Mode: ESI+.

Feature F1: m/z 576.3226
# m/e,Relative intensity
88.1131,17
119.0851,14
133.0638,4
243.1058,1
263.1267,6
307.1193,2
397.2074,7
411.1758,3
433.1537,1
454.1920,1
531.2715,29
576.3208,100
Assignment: Fragments with one fitting formula: 119.0851 C9H11+, 88.1131 C5H14N+. Observed at 2.2 min.

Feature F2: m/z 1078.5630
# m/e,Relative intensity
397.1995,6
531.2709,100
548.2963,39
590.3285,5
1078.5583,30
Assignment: Best ion formula, uncertain: C66H80NO12+. Another ion of the same compound would help confirm this. Much of the strong signal is not assigned to this ion. Observed at 2.2 min.

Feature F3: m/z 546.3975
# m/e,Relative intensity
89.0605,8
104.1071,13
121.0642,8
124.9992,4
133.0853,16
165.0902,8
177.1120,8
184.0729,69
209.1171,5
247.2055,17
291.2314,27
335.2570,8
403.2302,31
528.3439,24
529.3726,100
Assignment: Mass differences fit NH3 to 529.3726. Fragments with one fitting formula: 104.1071 C5H14NO+, 89.0605 C4H9O2+. Observed at 1.5 min.

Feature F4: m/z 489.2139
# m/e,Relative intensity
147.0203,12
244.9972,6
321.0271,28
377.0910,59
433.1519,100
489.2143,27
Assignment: Best ion formula, uncertain: C23H39O7P2+. Another ion of the same compound would help confirm this. Observed at 2.1 min.
Peak formulas, by exact mass: 489.2143: C23H39O7P2+ precursor | 433.1519: C19H31O7P2+ loss of C4H8 | 377.0910: C15H23O7P2+ | 321.0271: C11H15O7P2+ | 244.9972: C5H11O7P2+ | 147.0203: C5H8O3P+

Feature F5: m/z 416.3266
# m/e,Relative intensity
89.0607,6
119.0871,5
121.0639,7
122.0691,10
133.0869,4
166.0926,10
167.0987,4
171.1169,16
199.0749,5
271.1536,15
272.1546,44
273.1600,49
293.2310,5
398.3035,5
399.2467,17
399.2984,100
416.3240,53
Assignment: Best ion formula, uncertain: C23H44NO5+. The selected precursor is its M+2 isotope peak. Observed at 1.6 min.

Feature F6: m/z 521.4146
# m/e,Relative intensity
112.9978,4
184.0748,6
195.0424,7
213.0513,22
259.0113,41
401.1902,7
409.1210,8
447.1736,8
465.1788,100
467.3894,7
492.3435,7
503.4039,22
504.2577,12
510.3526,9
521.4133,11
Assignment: Best ion formula, uncertain: C32H57O5+. Much of the strong signal is not assigned to this ion. Observed at 2.0 min.

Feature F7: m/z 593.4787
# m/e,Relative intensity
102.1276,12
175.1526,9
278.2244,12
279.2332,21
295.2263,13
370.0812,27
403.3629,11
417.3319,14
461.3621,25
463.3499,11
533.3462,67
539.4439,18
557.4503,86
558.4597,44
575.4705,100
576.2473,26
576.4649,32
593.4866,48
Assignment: Best ion formula, uncertain: C36H65O6+. This scan alone may not settle the call. Observed at 1.8 min.

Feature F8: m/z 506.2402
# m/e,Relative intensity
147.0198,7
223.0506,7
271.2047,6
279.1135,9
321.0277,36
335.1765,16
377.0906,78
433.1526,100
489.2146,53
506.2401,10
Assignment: C23H42NO7P2+; most likely C23H38O7P2 as [M+NH4]+. No structure assigned. Observed at 2.1 min.
Possible structures for C23H38O7P2 [M+NH4]+ (probability): CC(C)(C)c1cc(C(C)(C)C)c(OP2OCC3(CO2)COP(=O)(O)OC3)c(C(C)(C)C)c1 (in silico), p=0.18 | other, p=0.82
Peak formulas, by exact mass: 506.2401: C23H42NO7P2+ precursor | 489.2146: C23H39O7P2+ loss of NH3 | 433.1526: C19H31O7P2+ loss of C4H11N | 377.0906: C15H23O7P2+ | 321.0277: C11H15O7P2+ | 271.2047: C19H27O+ | 147.0198: C5H8O3P+

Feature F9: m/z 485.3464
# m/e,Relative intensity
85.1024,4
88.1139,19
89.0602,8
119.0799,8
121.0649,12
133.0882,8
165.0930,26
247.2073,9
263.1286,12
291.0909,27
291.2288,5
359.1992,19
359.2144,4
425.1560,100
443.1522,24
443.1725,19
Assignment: The ion is C27H49O7+. This scan alone may not settle the call. Much of the strong signal is not assigned to this ion. Observed at 1.5 min.

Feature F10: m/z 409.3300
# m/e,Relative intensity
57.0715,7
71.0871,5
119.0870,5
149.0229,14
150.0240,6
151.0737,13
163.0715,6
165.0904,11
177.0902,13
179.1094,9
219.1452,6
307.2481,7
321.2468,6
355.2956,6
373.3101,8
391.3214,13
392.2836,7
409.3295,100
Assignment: Best ion formula, uncertain: C25H45O4+. Observed at 2.1 min.

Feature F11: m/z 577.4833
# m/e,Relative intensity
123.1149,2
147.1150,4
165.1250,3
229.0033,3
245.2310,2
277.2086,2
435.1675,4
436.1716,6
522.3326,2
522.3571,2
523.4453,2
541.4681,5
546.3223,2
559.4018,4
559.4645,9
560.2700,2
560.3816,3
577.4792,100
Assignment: Best ion formula, uncertain: C36H65O5+. This scan alone may not settle the call. Observed at 1.8 min.

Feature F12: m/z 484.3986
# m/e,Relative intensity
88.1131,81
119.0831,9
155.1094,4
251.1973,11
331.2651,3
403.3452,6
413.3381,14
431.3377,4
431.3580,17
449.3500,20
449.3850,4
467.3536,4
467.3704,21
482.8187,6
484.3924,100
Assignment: Ranked ion formulas (unconfirmed): C28H54NO5+, score 0.50. Fragments with one fitting formula: 88.1131 C5H14N+. Observed at 1.6 min.

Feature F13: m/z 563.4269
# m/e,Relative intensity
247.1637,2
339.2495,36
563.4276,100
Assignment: Best ion formula, uncertain: C32H60NaO6+. Another ion of the same compound would help confirm this. Observed at 1.8 min.
Peak formulas, by exact mass: 563.4276: C32H60NaO6+ precursor | 339.2495: C18H36NaO4+

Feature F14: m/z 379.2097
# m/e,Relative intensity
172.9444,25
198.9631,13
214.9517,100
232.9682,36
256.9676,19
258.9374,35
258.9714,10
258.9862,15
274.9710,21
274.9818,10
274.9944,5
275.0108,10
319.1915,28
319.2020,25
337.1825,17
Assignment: Best ion formula, uncertain: C21H31O6+. This scan alone may not settle the call. Much of the strong signal is not assigned to this ion. Observed at 2.1 min.

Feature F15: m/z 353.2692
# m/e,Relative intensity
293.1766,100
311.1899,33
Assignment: Best ion formula, uncertain: C21H37O4+. Another ion of the same compound would help confirm this. Much of the strong signal is not assigned to this ion. Observed at 1.6 min.

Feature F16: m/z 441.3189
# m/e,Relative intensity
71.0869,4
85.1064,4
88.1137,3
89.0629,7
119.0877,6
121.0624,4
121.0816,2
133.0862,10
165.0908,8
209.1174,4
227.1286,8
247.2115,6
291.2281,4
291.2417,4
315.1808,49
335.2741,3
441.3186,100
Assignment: C25H45O6+; most likely C25H44O6 as [M+H]+. No structure assigned. This scan alone may not settle the call. Observed at 1.6 min.
Possible structures for C25H44O6 [M+H]+ (probability): CCCCCCC(C)(C)c1ccc(OCCOCCOCCOCCOCCO)cc1, p=0.30 | CCCCCCCCCc1ccc(OCCOCCOCCOCCOCCO)cc1, p=0.30 | other, p=0.40
Peak formulas, by exact mass: 441.3186: C25H45O6+ precursor | 315.1808: C16H27O6+ | 227.1286: C12H19O4+ | 209.1174: C12H17O3+ | 165.0908: C10H13O2+

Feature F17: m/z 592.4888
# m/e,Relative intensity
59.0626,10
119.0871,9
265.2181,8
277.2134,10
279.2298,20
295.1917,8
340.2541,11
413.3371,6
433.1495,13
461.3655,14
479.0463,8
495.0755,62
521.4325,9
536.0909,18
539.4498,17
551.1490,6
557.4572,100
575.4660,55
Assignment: Mass differences fit NH3 to 575.4660, H2O + NH3 to 557.4572. Observed at 2.2 min.

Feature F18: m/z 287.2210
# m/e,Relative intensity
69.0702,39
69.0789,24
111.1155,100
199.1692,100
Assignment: [M+H]+ of C16H30O4, probably 2,2,4-Trimethyl-1,3-pentadienol diisobutyrate, CC(C)C(=O)OCC(C)(C)C(OC(=O)C(C)C)C(C)C. Likely class: Carboxylic acids and derivatives. Observed at 1.6 min.
Possible structures for C16H30O4 [M+H]+ (probability): 2,2,4-Trimethyl-1,3-pentadienol diisobutyrate, CC(C)C(=O)OCC(C)(C)C(OC(=O)C(C)C)C(C)C, p=0.78 | 2,4,4-trimethylpentane-1,3-diyl bis(2-methylpropanoate), CC(C)C(=O)OCC(C)C(OC(=O)C(C)C)C(C)(C)C, p=0.06 | (3-butanoyloxy-2,2,4-trimethylpentyl) butanoate, CCCC(=O)OCC(C)(C)C(OC(=O)CCC)C(C)C, p=0.04 | other, p=0.12
Peak formulas, by exact mass: 199.1692: C12H23O2+ loss of C4H8O2 | 69.0702: C5H9+

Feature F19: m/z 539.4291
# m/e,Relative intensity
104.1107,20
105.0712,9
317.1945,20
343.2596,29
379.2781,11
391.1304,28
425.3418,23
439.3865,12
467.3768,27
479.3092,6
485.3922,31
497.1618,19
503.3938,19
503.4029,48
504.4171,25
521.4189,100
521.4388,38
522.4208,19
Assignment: Best ion formula, uncertain: C32H59O6+. This scan alone may not settle the call. Observed at 1.5 min.

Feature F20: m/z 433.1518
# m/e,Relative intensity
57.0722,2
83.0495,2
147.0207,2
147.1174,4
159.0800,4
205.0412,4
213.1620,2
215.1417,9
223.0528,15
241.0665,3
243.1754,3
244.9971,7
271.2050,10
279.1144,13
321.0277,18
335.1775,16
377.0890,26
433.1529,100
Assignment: Ranked ion formulas (unconfirmed): C24H27NaO4P+, score 0.11. Mass differences fit H3PO4 to 335.1775. Fragments with one fitting formula: 147.1174 C11H15+. Observed at 2.1 min.

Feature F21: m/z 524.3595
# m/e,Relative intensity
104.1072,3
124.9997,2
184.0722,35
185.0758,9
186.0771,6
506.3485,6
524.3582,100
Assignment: Best ion formula, uncertain: C26H53NO7P+. The selected precursor is its M+2 isotope peak. Observed at 1.7 min.

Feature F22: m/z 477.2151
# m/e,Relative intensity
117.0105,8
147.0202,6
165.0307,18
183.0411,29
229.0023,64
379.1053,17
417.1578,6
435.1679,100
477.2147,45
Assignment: Best ion formula, uncertain: C22H39O7P2+. Likely class: Benzene and substituted derivatives. Observed at 1.8 min.
Peak formulas, by exact mass: 477.2147: C22H39O7P2+ precursor | 435.1679: C19H33O7P2+ loss of C3H6 | 417.1578: C19H31O6P2+ loss of C3H8O | 379.1053: C15H25O7P2+ loss of C7H14 | 229.0023: C5H11O6P2+ | 165.0307: C5H10O4P+ | 147.0202: C5H8O3P+

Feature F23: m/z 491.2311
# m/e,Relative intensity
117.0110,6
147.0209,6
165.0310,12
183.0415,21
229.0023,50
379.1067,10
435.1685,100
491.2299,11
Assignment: Best ion formula, uncertain: C23H41O7P2+. Observed at 2.0 min.
Peak formulas, by exact mass: 491.2299: C23H41O7P2+ precursor | 435.1685: C19H33O7P2+ loss of C4H8 | 379.1067: C15H25O7P2+ | 229.0023: C5H11O6P2+ | 165.0310: C5H10O4P+ | 147.0209: C5H8O3P+

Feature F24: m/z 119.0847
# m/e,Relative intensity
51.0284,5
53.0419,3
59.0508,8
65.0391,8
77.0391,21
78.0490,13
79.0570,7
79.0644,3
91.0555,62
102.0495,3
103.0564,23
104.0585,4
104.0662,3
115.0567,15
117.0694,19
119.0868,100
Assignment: The ion is C9H11+. This scan alone may not settle the call. Observed at 1.6 min.

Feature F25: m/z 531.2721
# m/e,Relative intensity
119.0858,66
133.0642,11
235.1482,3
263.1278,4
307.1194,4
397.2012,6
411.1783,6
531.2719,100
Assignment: Best ion formula, uncertain: C33H39O6+. Another ion of the same compound would help confirm this. Observed at 2.1 min.
Peak formulas, by exact mass: 531.2719: C33H39O6+ precursor | 411.1783: C24H27O6+ | 397.2012: C24H29O5+ | 307.1194: C16H19O6+ | 263.1278: C15H19O4+ | 235.1482: C18H19+ | 133.0642: C9H9O+ | 119.0858: C9H11+

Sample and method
Source: Homo sapiens
Sample metadata: clinical group: control; material: plasma
Study: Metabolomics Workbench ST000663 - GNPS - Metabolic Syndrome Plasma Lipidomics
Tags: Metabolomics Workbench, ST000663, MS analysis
